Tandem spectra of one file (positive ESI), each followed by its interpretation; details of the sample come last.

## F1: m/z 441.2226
86.0962 15 C5H12N+
120.0808 33 C8H10N+
128.1066 100 C7H14NO+
129.1103 9
162.0914 44 C10H12NO+
163.0933 7
164.1068 5 C10H14NO+
166.0866 14 C9H12NO2+
208.0971 8 C11H14NO3+
212.1254 5
230.1383 16 C11H20NO4+
275.1765 4
279.1695 10 C15H23N2O3+
321.1811 29 C17H25N2O4+
322.1841 7
357.1808 17 C20H25N2O4+ (CH8O4 lost)
358.1808 4
ID: Best ion formula, uncertain: C21H33N2O8+. (p = 0.68). RT = 3.3 min

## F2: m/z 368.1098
58.0421 5
86.0974 10
101.1184 6
109.0751 5
112.0880 5
120.0840 5
121.0870 8
137.0940 4
139.0210 4
145.0187 4
152.1452 5
153.9997 4
156.0777 5
161.9958 5
165.0556 6
194.1146 8
197.0802 5 C10H13O4+
197.1310 4
214.0529 7
215.1879 5
255.0278 5
281.1504 5
291.2036 5
322.0692 7 C18H12NO5+ (C2H6O lost)
350.1002 100 C20H16NO5+ (H2O lost)
351.1012 13
352.0998 6
368.1101 71 C20H18NO6+ (precursor)
ID: Best ion formula, uncertain: C20H18NO6+. A better scan would help confirm this. (p = 0.71). RT = 3.7 min

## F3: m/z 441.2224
86.0969 9 C5H12N+
120.0803 19 C8H10N+
128.1067 100 C7H14NO+
129.1096 6
162.0911 32 C10H12NO+
163.0940 5
164.1057 6
166.0852 11 C9H12NO2+
208.0959 6 C11H14NO3+
230.1381 13 C11H20NO4+
275.1747 8 C16H23N2O2+
279.1691 9 C15H23N2O3+
321.1801 26 C17H25N2O4+
322.1840 5
357.1812 11 C20H25N2O4+ (CH8O4 lost)
ID: Ion C21H33N2O8+, likely [M+H]+ of C21H32N2O8; structure open. Class: Carboxylic acids and derivatives. (p = 0.87). RT = 3.3 min.
Candidates for C21H32N2O8 [M+H]+, with the chance of each: CC(C)CC(NC1OC(CO)C(O)C(O)C1O)C(=O)NC(Cc1ccccc1)C(=O)O (in silico), p=11% | other, p=89%

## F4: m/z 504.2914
70.0669 17
112.0754 100 C6H10NO+
120.0803 13 C8H10N+
128.1060 39 C7H14NO+
142.0855 12 C7H12NO2+
179.1519 14
183.1486 38 C10H19N2O+
196.0950 12
199.1803 12 C11H23N2O+
211.1071 24 C10H15N2O3+
211.1432 18 C11H19N2O2+
214.1070 15 C10H16NO4+
224.0894 18
225.1594 38 C12H21N2O2+
227.1748 17 C12H23N2O2+
229.1542 13 C11H21N2O3+
230.1378 13 C11H20NO4+
232.1188 65 C10H18NO5+
235.1091 11 C15H13N3+•
253.1530 20 C13H21N2O3+
309.1807 16 C16H25N2O4+
342.2374 20 C17H32N3O4+
384.2512 39 C21H36O6+•
385.2507 14
420.2483 18 C22H34N3O5+ (CH8O4 lost)
421.2549 12 C19H37N2O8+ (C4H5NO lost)
468.2744 39
469.2729 19
ID: Ion C23H42N3O9+, likely [M+H]+ of C23H41N3O9; structure open. (p = 0.89). RT = 3.4 min

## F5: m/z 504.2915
70.0667 12
86.0961 17 C5H12N+
111.0471 8
112.0754 100 C6H10NO+
120.0810 10 C8H10N+
127.0416 10
162.0119 8
183.1477 32
196.0963 15 C10H14NO3+
211.1495 13
224.0935 13 C14H12N2O+•
225.1604 34 C12H21N2O2+
232.1155 59
233.1259 11
245.1849 13 C12H25N2O3+
253.1534 30 C13H21N2O3+
254.1586 12
309.1819 14 C16H25N2O4+
310.1860 10 C13H28NO7+
342.2388 15 C17H32N3O4+
368.1040 8
384.2459 24
386.2542 8 C20H36NO6+
444.0966 14
450.2572 10 C23H36N3O6+ (3 H2O lost)
462.1114 8
468.2688 26 C23H38N3O7+ (2 H2O lost)
469.2701 12
ID: Ion C23H42N3O9+, likely [M+H]+ of C23H41N3O9; structure open. A better scan would help confirm this. (p = 0.85). RT = 3.7 min

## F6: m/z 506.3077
70.0655 9 C4H8N+
86.0960 36 C5H12N+
120.0802 35 C8H10N+
128.1072 100 C7H14NO+
183.1130 11 C9H15N2O2+
185.1642 23 C10H21N2O+
194.1192 12
198.1131 16 C10H16NO3+
199.1777 11
211.1077 23 C10H15N2O3+
213.1614 32
227.1757 72 C12H23N2O2+
228.1757 9
229.1201 25 C13H15N3O+•
230.1375 30 C11H20NO4+
231.1668 17
235.1072 33 C12H15N2O3+
248.1472 20
255.1685 35 C13H23N2O3+
256.1754 15
257.1496 9 C12H21N2O4+
263.1025 15 C13H15N2O4+
291.1748 9
311.1970 17 C16H27N2O4+
312.1988 10
348.1938 12 C20H28O5+•
386.2658 21
422.2638 10 C22H36N3O5+ (CH8O4 lost)
ID: Best ion formula, uncertain: C23H44N3O9+. A better scan would help confirm this. (p = 0.69). RT = 3.4 min

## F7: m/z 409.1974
70.0669 14
83.0854 11 C6H11+
84.0829 9
86.0986 14
89.0624 10
95.0492 12 C6H7O+
112.0755 100 C6H10NO+
113.0818 18
120.0800 16 C8H10N+
128.1060 10 C7H14NO+
136.0779 13
165.0759 14 C6H13O5+
174.9671 9
198.1107 16
208.1000 9
215.1428 11 C15H19O+
216.1229 35 C10H18NO4+
232.0983 8
237.0800 11
245.1885 12 C17H25O+
249.0719 8 C8H13N2O7+
259.1439 10 C15H19N2O2+
263.1410 27
305.1505 44 C16H21N2O4+
306.1571 12 C16H22N2O4+•
360.2199 8
373.1785 29
374.1871 8
ID: Ion C20H29N2O7+, likely [M+H]+ of C20H28N2O7; structure open. Class: Carboxylic acids and derivatives. A better scan would help confirm this. (p = 0.81). RT = 3.5 min.
Candidates for C20H28N2O7 [M+H]+, with the chance of each: CC1OC(N2CCCC2C(=O)NC(Cc2ccccc2)C(=O)O)C(O)C(O)C1O (in silico), p=12% | other, p=88%

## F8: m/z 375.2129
70.0656 23 C4H8N+
84.0823 9
86.0974 15
112.0754 100 C6H10NO+
113.0795 10
117.9582 7
120.0824 24
142.0873 11
146.0654 8
166.0877 10
180.1028 19
184.0769 7
197.1294 21
198.1121 7 C10H16NO3+
200.0707 7 C12H10NO2+
208.0960 14
215.1394 8 C10H19N2O3+
216.1225 39 C10H18NO4+
229.1541 69 C11H21N2O3+
230.1616 10
234.8854 10
239.0064 8
256.9637 7
271.1644 58 C13H23N2O4+
287.1411 8
321.1807 10 C17H25N2O4+ (3 H2O lost)
339.1929 20
340.1979 14 C17H28N2O5+•
ID: Ion C17H31N2O7+, likely [M+H]+ of C17H30N2O7; structure open. (p = 0.72). RT = 3.2 min

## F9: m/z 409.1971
70.0655 17 C4H8N+
86.0984 8
101.0582 7
103.0549 11 C8H7+
112.0765 100
113.0776 11
120.0820 12
128.1062 9 C7H14NO+
142.0871 12
180.0992 17
198.1117 11 C10H16NO3+
203.1084 7
208.0978 7
209.1066 7 C14H13N2+
216.1229 22 C10H18NO4+
231.1124 10 C13H15N2O2+
259.1445 10 C15H19N2O2+
263.1378 63 C14H19N2O3+
264.1407 10
275.1412 8
305.1489 57 C16H21N2O4+
315.3219 8
325.1481 13
355.1680 8
373.1756 62 C20H25N2O5+ (2 H2O lost)
374.1836 13 C20H26N2O5+•
407.2593 8
409.1932 8 C20H29N2O7+ (precursor)
ID: Ion C20H29N2O7+, likely [M+H]+ of C20H28N2O7; structure open. Class: Carboxylic acids and derivatives. A better scan would help confirm this. (p = 0.84). RT = 3.5 min.
Candidates for C20H28N2O7 [M+H]+, with the chance of each: CC1OC(N2CCCC2C(=O)NC(Cc2ccccc2)C(=O)O)C(O)C(O)C1O (in silico), p=12% | other, p=88%

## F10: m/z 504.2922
87.0998 15
112.0757 100 C6H10NO+
156.0630 9 C5H11NNaO3+
160.0858 10
183.1509 54
184.1523 12
211.1452 22
212.1295 10
214.1071 20 C10H16NO4+
224.0925 35 C11H14NO4+
225.1570 20
232.1184 51 C10H18NO5+
235.1466 10
245.1870 14 C15H26NaO+
253.1524 13
281.1856 10 C18H26NaO+
309.1799 17
310.1789 12 C18H25NNaO2+
337.1720 12
342.2387 11 C20H33NNaO2+
368.1088 14
384.2473 39
385.2564 10
420.2498 19
444.0951 12
468.2718 60
469.2716 31
486.2777 15
ID: Best ion formula, uncertain: C26H43NNaO7+. (p = 0.54). RT = 3.7 min

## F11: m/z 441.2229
86.0967 17 C5H12N+
120.0804 20 C8H10N+
128.1065 100 C7H14NO+
129.1091 8
134.0972 5 C9H12N+
162.0908 32 C10H12NO+
164.1079 5
166.0862 13 C9H12NO2+
208.0966 7 C11H14NO3+
230.1381 16 C11H20NO4+
279.1693 13 C15H23N2O3+
321.1803 22 C17H25N2O4+
357.1798 14 C20H25N2O4+ (CH8O4 lost)
ID: Ion C21H33N2O8+, likely [M+H]+ of C21H32N2O8; structure open. Class: Carboxylic acids and derivatives. (p = 0.87). RT = 3.3 min.
Candidates for C21H32N2O8 [M+H]+, with the chance of each: CC(C)CC(NC1OC(CO)C(O)C(O)C1O)C(=O)NC(Cc1ccccc1)C(=O)O (in silico), p=11% | other, p=89%

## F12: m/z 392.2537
86.0964 16 C5H12N+
120.0808 100 C8H10N+
121.0844 12
132.1020 9 C6H14NO2+
233.1641 31 C14H21N2O+
245.1863 7 C12H25N2O3+
ID: [M+H]+ of C21H33N3O4; a weak lead is Phe-Ile-Leu, CCC(C)C(NC(=O)C(N)Cc1ccccc1)C(=O)NC(CC(C)C)C(=O)O or something close to it. Class: Polypeptides. (p = 0.52). RT = 3.3 min

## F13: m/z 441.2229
86.0969 11 C5H12N+
120.0804 10 C8H10N+
128.1067 100 C7H14NO+
129.1102 7
162.0910 18 C10H12NO+
164.1065 6 C10H14NO+
166.0853 9 C9H12NO2+
208.0957 8 C11H14NO3+
230.1383 14 C11H20NO4+
279.1697 8 C15H23N2O3+
321.1808 18 C17H25N2O4+
357.1809 8 C20H25N2O4+ (CH8O4 lost)
ID: Ion C21H33N2O8+, likely [M+H]+ of C21H32N2O8; structure open. (p = 0.88). RT = 3.4 min.
Candidates for C21H32N2O8 [M+H]+, with the chance of each: CC(C)CC(NC1OC(CO)C(O)C(O)C1O)C(=O)NC(Cc1ccccc1)C(=O)O (in silico), p=11% | other, p=89%

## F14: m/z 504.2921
86.0962 31 C5H12N+
112.0755 70 C6H10NO+
114.0913 14 C6H12NO+
120.0807 17 C8H10N+
128.1072 100 C7H14NO+
166.0852 12 C9H12NO2+
183.1494 22 C10H19N2O+
185.1655 17 C10H21N2O+
196.0983 13 C13H12N2+•
211.1086 27
211.1448 16 C11H19N2O2+
212.1278 31 C11H18NO3+
214.1085 19
225.1581 17 C12H21N2O2+
227.1751 50 C12H23N2O2+
230.1376 20 C11H20NO4+
231.1691 13 C11H23N2O3+
232.1197 31 C13H16N2O2+•
235.1059 15
245.1849 12 C12H25N2O3+
248.1532 11
253.1564 14 C16H19N3+•
255.1710 20 C13H23N2O3+
311.1941 13
342.2360 13
384.2534 11
420.2500 17 C22H34N3O5+ (CH8O4 lost)
468.2678 19 C23H38N3O7+ (2 H2O lost)
ID: Ion C23H42N3O9+, likely [M+H]+ of C23H41N3O9; structure open. A better scan would help confirm this. (p = 0.88). RT = 3.4 min

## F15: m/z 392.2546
86.0969 32 C5H12N+
120.0803 100 C8H10N+
121.0855 12
128.1055 5
136.0762 5 C8H10NO+
149.0246 9
155.0898 4
233.1637 24 C14H21N2O+
234.1678 6
245.1858 11 C12H25N2O3+
261.1595 7 C15H21N2O2+
279.1297 5
355.1915 5
ID: [M+H]+ of C21H33N3O4; a weak lead is Phe-Ile-Leu, CCC(C)C(NC(=O)C(N)Cc1ccccc1)C(=O)NC(CC(C)C)C(=O)O or something close to it. Class: Polypeptides. (p = 0.52). RT = 3.3 min

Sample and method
Acquired on: impact
Sample: run type: medium control; setting: static 24-well plate, 37 C; medium: Cordwell artificial sputum medium; time: 72 h
Study: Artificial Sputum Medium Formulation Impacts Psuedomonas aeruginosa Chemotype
